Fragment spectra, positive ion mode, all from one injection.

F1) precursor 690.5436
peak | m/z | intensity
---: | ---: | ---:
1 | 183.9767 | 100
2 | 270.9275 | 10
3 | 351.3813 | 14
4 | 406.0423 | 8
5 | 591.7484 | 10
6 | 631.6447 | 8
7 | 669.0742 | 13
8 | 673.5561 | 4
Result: Tentative composition C38H77NO7P+. It comes off at 50.1 min.

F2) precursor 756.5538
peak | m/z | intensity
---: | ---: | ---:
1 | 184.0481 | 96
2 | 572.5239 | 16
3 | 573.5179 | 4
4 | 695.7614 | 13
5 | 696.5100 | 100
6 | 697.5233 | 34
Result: Tentative composition C42H79NO8P+. This scan alone may not settle the call. It comes off at 49.9 min.

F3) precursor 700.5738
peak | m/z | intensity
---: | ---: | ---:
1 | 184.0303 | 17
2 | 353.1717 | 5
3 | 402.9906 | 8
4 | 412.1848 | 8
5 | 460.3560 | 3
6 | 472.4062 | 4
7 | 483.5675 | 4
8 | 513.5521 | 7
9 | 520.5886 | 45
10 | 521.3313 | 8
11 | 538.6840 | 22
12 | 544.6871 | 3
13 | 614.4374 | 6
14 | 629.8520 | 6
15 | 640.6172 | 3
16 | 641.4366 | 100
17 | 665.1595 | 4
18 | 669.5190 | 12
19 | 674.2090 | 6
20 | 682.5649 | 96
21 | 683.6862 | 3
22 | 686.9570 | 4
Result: Tentative composition C40H78NO8+. It comes off at 50.0 min.

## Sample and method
Organism: Homo sapiens
Mass spectrometer: LTQ Orbitrap Velos
Extract: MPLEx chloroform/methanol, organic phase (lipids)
Treatment: mock infection
Strain: Calu-3
Method: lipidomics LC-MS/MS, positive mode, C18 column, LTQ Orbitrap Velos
Material: cultured lung cells, lipid extract
Time: 24 h
Dataset: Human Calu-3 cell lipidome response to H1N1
